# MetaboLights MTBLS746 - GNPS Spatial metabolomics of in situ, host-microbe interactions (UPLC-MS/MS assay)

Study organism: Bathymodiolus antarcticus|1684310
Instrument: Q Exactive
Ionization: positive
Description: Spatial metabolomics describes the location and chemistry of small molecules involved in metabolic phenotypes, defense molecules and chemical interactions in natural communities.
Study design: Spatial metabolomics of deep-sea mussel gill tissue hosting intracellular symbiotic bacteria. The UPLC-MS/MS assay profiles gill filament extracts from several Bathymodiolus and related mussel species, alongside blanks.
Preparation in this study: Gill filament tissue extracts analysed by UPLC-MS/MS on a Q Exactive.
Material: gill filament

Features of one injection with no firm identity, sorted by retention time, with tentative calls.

dict(spectrum="F1", precursor=537.5606, charge="1+", rtS=1644, mz_values=[282.2792, 257.2475, 95.0861, 93.0371, 85.1017, 83.0860, 81.0705, 75.0267, 71.0862, 57.0707], intensity_values=[20, 15, 24, 100, 24, 15, 17, 43, 37, 37], assignment=["", "C16H33O2+", "C7H11+", "", "C6H13+", "C6H11+", "C6H9+", "", "C5H11+", "C4H9+"])
Result: Likely formula C36H72O2 ([M+H]+, ion C36H73O2+). Class: Fatty Acyls.

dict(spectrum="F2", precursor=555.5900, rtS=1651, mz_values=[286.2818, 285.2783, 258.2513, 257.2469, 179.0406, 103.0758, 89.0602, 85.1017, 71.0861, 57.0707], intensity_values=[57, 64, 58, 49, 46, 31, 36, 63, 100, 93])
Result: Likely formula C36H72O2 ([M+NH4]+, ion C36H76NO2+). What was isolated is the M+1 isotope of that ion.

dict(spectrum="F3", precursor=507.5498, charge="1+", rtS=1651, mz_values=[111.1171, 97.1016, 93.0371, 85.1017, 83.0861, 75.0267, 71.0862, 69.0705, 57.0706, 55.0550], intensity_values=[45, 100, 31, 54, 88, 22, 71, 83, 81, 25], assignment=["C8H15+", "C7H13+", "", "C6H13+", "C6H11+", "", "C5H11+", "C5H9+", "C4H9+", "C4H7+"])
Result: Tentative composition C35H71O+.
Ranked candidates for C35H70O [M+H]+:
6-pentatriacontanone, CCCCCCCCCCCCCCCCCCCCCCCCCCCCCC(=O)CCCCC 5%
18-pentatriacontanone, CCCCCCCCCCCCCCCCCC(=O)CCCCCCCCCCCCCCCCC 4%
pentatriacontan-16-one, CCCCCCCCCCCCCCCCCCCC(=O)CCCCCCCCCCCCCCC 4%
pentatriacontan-8-one, CCCCCCCCCCCCCCCCCCCCCCCCCCCC(=O)CCCCCCC 4%
something else 83%

dict(spectrum="F4", precursor=719.7267, rtS=1700, mz_values=[271.2265, 135.1169, 123.1169, 111.1170, 109.1015, 97.1016, 95.0860, 83.0861, 81.0705, 69.0706], intensity_values=[39, 46, 35, 34, 66, 52, 100, 59, 54, 51], assignment=["C16H31O3+", "C10H15+", "C9H15+", "C8H15+", "C8H13+", "C7H13+", "C7H11+", "C6H11+", "C6H9+", "C5H9+"])
Result: Tentative composition C48H95O3+.

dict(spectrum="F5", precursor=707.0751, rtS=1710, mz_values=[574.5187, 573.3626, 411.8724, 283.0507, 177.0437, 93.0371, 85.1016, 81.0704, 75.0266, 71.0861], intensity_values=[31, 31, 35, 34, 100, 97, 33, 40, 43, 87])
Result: Fragments with one fitting formula: 85.1016 C6H13+, 81.0704 C6H9+, 71.0861 C5H11+.

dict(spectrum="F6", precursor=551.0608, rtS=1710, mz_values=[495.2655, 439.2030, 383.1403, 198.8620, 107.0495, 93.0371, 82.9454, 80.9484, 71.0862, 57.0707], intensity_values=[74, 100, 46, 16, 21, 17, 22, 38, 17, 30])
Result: Fragments with one fitting formula: 107.0495 C7H7O+, 71.0862 C5H11+.

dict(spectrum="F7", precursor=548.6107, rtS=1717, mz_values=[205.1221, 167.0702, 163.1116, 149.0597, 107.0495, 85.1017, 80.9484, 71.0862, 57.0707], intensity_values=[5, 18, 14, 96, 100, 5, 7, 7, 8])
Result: Fragments with one fitting formula: 107.0495 C7H7O+, 71.0862 C5H11+.

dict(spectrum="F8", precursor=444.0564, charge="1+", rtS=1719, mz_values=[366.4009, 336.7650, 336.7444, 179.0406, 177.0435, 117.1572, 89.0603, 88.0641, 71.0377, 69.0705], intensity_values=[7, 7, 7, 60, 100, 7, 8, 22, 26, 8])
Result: Fragments with one fitting formula: 89.0603 C4H9O2+, 69.0705 C5H9+.
